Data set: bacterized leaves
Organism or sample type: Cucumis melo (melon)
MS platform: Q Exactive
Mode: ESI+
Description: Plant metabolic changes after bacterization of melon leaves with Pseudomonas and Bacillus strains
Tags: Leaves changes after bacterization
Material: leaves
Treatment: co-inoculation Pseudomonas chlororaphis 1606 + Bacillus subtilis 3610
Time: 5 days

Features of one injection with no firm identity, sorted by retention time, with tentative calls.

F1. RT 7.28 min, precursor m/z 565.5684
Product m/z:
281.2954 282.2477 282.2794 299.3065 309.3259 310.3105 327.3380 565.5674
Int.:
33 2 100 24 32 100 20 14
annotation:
[C18H37N2+] - [C18H36NO+] [C18H39N2O+] [C20H41N2+] [C20H40NO+] [C20H43N2O+] [C36H73N2O2+ (precursor)]
-> Likely N-[2-(hexadecanoylamino)ethyl]octadecanamide, CCCCCCCCCCCCCCCCCC(=O)NCCNC(=O)CCCCCCCCCCCCCCC or a close isomer (C36H72N2O2, [M+H]+). Class: Fatty Acyls. (p = 0.73).
Structure candidates for C36H72N2O2 [M+H]+, most likely first: N-[2-(hexadecanoylamino)ethyl]octadecanamide, CCCCCCCCCCCCCCCCCC(=O)NCCNC(=O)CCCCCCCCCCCCCCC: 0.73; something else: 0.27

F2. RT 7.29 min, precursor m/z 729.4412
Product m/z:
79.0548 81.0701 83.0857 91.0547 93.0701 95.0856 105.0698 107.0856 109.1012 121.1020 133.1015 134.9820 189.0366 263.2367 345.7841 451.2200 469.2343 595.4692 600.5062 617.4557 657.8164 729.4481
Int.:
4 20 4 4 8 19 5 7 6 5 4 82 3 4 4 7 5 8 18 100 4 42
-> By mass alone: 109.1012 C8H13+, 107.0856 C8H11+, 95.0856 C7H11+, 93.0701 C7H9+, 81.0701 C6H9+. No formula scored well. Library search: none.

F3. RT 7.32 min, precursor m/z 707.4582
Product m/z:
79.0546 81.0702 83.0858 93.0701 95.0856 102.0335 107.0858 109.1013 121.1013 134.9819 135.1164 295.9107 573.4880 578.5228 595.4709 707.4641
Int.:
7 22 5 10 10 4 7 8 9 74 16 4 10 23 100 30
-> By mass alone: 135.1164 C10H15+, 121.1013 C9H13+, 109.1013 C8H13+, 107.0858 C8H11+, 95.0856 C7H11+, 93.0701 C7H9+, 83.0858 C6H11+, 81.0702 C6H9+, 79.0546 C6H7+. No formula scored well. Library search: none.

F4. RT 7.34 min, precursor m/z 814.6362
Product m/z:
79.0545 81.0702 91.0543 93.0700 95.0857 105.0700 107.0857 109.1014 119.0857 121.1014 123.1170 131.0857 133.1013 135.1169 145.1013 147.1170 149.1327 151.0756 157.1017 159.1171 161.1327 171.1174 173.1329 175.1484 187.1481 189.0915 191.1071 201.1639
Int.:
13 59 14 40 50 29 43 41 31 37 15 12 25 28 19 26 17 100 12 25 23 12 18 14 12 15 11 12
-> By mass alone: 173.1329 C13H17+, 171.1174 C13H15+, 161.1327 C12H17+, 159.1171 C12H15+, 157.1017 C12H13+, 149.1327 C11H17+, 147.1170 C11H15+, 145.1013 C11H13+, 135.1169 C10H15+, 133.1013 C10H13+, 131.0857 C10H11+, 123.1170 C9H15+, 121.1014 C9H13+, 119.0857 C9H11+, 109.1014 C8H13+, 107.0857 C8H11+, 105.0700 C8H9+, 95.0857 C7H11+, 93.0700 C7H9+, 91.0543 C7H7+, 81.0702 C6H9+, 79.0545 C6H7+. No formula scored well. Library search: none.

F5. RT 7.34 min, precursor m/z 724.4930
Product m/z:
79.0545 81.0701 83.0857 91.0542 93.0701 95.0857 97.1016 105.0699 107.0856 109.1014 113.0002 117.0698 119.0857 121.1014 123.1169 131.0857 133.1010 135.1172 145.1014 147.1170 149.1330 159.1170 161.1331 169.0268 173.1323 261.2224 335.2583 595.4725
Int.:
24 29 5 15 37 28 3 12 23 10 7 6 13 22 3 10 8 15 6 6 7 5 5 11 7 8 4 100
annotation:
[C6H7+] [C6H9+] [C6H11+] [C7H7+] [C7H9+] [C7H11+] - [C8H9+] [C8H11+] [C8H13+] - [C9H9+] [C9H11+] [C9H13+] - [C10H11+] [C10H13+] [C10H15+] [C11H13+] [C11H15+] [C11H17+] [C12H15+] [C12H17+] - [C13H17+] [C18H29O+] [C21H35O3+] -
-> Best ion formula, uncertain: C38H72NNaO8P+. Another ion of the same compound would help confirm this. (p = 0.76)

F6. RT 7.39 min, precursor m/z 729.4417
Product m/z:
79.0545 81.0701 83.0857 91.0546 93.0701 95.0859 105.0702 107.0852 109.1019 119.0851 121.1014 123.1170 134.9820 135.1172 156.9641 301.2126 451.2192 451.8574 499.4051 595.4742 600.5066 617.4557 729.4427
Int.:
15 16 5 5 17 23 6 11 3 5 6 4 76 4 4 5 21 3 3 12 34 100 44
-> By mass alone: 121.1014 C9H13+, 107.0852 C8H11+, 105.0702 C8H9+, 95.0859 C7H11+, 93.0701 C7H9+, 91.0546 C7H7+, 81.0701 C6H9+, 79.0545 C6H7+. No formula scored well. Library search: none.

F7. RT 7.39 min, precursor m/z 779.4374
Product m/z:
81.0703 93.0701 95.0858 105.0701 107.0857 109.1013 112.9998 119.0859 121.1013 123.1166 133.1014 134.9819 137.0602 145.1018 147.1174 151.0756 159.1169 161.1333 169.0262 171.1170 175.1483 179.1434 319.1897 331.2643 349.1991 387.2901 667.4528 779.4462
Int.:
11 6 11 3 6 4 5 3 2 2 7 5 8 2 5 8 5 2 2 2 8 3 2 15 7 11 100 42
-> By mass alone: 147.1174 C11H15+, 133.1014 C10H13+, 107.0857 C8H11+, 95.0858 C7H11+, 93.0701 C7H9+, 81.0703 C6H9+. No formula scored well. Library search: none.

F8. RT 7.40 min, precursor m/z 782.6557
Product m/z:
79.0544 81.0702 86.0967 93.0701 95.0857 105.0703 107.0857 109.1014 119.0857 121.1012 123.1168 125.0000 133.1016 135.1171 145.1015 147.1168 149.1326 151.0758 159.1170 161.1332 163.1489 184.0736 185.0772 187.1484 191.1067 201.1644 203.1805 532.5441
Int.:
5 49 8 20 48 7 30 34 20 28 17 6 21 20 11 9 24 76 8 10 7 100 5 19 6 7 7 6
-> By mass alone: 163.1489 C12H19+, 161.1332 C12H17+, 159.1170 C12H15+, 149.1326 C11H17+, 147.1168 C11H15+, 145.1015 C11H13+, 135.1171 C10H15+, 133.1016 C10H13+, 123.1168 C9H15+, 121.1012 C9H13+, 119.0857 C9H11+, 109.1014 C8H13+, 107.0857 C8H11+, 105.0703 C8H9+, 95.0857 C7H11+, 93.0701 C7H9+, 86.0967 C5H12N+, 81.0702 C6H9+, 79.0544 C6H7+. No formula scored well. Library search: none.
